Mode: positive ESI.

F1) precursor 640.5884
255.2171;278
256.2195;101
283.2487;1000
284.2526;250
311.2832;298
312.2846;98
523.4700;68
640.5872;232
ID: Ion formula probably C39H78NO5+. It comes off at 6.7 min.

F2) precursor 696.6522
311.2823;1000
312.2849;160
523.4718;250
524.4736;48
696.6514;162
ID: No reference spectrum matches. Formula candidates: C43H86NO5+ (53% of fragment height). If right, neutral C43H82O5, [M+NH4]+. It comes off at 6.5 min.

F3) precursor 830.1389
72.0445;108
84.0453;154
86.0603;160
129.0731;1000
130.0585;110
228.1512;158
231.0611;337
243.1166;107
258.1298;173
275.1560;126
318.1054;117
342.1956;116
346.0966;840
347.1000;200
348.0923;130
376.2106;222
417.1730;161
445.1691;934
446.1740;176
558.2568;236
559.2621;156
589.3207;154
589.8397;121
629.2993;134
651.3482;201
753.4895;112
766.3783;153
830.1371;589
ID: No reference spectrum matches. No confident formula. Low-mass fragments fit 86.0603 C4H8NO+, 72.0445 C3H6NO+. It comes off at 5.2 min.

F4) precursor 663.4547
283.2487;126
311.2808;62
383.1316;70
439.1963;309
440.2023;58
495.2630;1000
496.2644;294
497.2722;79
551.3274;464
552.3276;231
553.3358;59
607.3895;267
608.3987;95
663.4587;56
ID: Ion formula C42H64O4P+; adduct and structure open. A better scan would help confirm this. It comes off at 7.3 min.

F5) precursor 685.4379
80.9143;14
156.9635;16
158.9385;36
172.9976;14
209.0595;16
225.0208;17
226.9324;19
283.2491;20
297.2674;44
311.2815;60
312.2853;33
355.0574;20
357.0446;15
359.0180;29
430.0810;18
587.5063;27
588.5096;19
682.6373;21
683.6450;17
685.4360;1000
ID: Ion formula probably C42H63NaO4P+. Another ion of the same compound would help confirm this. It comes off at 8.8 min.

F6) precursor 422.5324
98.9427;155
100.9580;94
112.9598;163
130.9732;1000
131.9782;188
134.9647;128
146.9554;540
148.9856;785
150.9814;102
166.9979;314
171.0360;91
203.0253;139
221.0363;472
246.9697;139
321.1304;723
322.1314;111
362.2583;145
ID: Reads as inorganic or metal-containing ion. A better scan would help confirm this. (p = 0.78). It comes off at 5.2 min.

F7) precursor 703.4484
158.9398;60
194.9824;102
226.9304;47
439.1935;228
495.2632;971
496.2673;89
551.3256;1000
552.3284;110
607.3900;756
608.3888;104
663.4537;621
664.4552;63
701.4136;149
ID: Ion formula probably C42H65NaO5P+. (p = 0.87). It comes off at 8.5 min.
Fragment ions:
  194.9824 C6H5NaO4P+
  495.2632 C28H41NaO4P+
  551.3256 C32H49NaO4P+
  663.4537 C42H64O4P+ (HNaO lost)

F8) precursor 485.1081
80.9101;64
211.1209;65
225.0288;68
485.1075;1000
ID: Reads as siloxane background ion. A better scan would help confirm this. (p = 0.93). It comes off at 5.8 min.

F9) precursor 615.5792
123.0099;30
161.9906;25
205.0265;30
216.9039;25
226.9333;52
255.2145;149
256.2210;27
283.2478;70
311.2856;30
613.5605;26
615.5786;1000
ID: Reads as inorganic or metal-containing ion. A better scan would help confirm this. (p = 0.78). It comes off at 9.0 min.

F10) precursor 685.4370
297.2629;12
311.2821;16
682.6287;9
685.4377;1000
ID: Ion formula probably C37H67O7P2+. A better scan would help confirm this. It comes off at 7.3 min.

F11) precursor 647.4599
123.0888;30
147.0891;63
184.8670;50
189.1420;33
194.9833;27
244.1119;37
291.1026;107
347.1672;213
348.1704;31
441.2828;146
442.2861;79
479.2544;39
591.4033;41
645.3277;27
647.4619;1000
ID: Ion formula C42H64O3P+; adduct and structure open. A better scan would help confirm this. It comes off at 7.7 min.

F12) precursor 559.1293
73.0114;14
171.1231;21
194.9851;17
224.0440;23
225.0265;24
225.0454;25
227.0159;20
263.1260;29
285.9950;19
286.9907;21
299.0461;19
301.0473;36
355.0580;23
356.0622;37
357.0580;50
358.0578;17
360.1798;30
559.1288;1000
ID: Ion formula probably C26H25ClN6NaO3S+. A better scan would help confirm this. (p = 0.69). It comes off at 6.2 min.
Fragment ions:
  73.0114 C3H5S+
  171.1231 C7H15N4O+
  356.0622 C18H15ClN3OS+
  559.1288 C26H25ClN6NaO3S+ (precursor)
Candidates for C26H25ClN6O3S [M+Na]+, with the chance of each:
  N#CCCN(C1CCCC1)S(=O)(=O)c1ccc(Nc2ncc3c(n2)-c2ccc(Cl)cc2NC(=O)C3)cc1 8%
  [C-]#[N+]CCN(C1CCCC1)S(=O)(=O)c1ccc(Nc2ncc3c(n2)-c2ccc(Cl)cc2NC(=O)C3)cc1 3%
  none of these 89%

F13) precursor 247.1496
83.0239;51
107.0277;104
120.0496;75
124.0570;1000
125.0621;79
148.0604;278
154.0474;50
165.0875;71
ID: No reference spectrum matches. No confident formula. It comes off at 7.6 min.

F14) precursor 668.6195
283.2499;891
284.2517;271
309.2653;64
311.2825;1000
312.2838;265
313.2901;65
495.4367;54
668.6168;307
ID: Ion formula probably C41H82NO5+. This spectrum alone may not be enough to confirm it. (p = 0.55). It comes off at 6.2 min.

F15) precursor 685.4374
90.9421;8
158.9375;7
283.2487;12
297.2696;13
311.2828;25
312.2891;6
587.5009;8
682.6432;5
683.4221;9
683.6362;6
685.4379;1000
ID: Ion formula C42H63NaO4P+; adduct and structure open. Another ion of the same compound would help confirm this. It comes off at 8.3 min.

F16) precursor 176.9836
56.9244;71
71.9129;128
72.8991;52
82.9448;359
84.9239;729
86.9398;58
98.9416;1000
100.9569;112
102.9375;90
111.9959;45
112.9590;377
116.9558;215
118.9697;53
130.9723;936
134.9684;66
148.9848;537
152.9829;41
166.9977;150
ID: Reads as inorganic or metal-containing ion. (p = 0.80). It comes off at 9.6 min.

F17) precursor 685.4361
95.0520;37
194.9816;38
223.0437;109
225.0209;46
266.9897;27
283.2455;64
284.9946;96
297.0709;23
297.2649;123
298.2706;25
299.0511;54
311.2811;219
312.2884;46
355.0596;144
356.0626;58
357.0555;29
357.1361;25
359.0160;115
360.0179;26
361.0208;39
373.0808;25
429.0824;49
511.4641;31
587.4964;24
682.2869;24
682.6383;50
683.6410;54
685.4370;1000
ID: Ion formula C42H63NaO4P+; adduct and structure open. Another ion of the same compound would help confirm this. It comes off at 6.9 min.

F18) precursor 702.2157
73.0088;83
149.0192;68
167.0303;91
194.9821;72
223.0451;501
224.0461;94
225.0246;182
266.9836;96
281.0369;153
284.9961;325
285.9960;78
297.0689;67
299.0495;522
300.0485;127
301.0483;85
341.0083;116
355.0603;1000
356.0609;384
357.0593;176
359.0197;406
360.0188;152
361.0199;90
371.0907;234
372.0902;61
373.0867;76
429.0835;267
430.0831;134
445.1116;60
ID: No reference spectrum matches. Formula candidates: C32H36N3O15+ (100% of fragment height). It comes off at 6.9 min.

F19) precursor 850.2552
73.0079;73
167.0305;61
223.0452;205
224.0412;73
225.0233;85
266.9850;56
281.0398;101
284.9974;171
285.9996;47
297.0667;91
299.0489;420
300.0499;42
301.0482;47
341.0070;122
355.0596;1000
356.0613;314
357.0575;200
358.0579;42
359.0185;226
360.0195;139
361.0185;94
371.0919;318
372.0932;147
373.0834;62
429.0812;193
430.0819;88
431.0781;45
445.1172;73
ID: Ion formula probably C42H44NO18+. Another ion of the same compound would help confirm this. (p = 0.75). It comes off at 7.6 min.
Fragment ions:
  223.0452 C7H11O8+
  225.0233 C6H9O9+
  360.0195 C12H10NO12+
  361.0185 C16H9O10+
  371.0919 C23H15O5+
  429.0812 C21H17O10+

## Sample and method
Species: Staphylococcus sp.
Instrument: impact HD
Preparation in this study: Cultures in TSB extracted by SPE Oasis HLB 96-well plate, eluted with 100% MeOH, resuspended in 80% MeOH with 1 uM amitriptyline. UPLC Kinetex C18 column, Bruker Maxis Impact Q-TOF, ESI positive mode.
Setting: human skin isolate
Material: culture extract of skin isolate
Medium: TSB
Extract: SPE HLB, 100% MeOH elution
Project: Human Skin Microbiome Isolates
Accession: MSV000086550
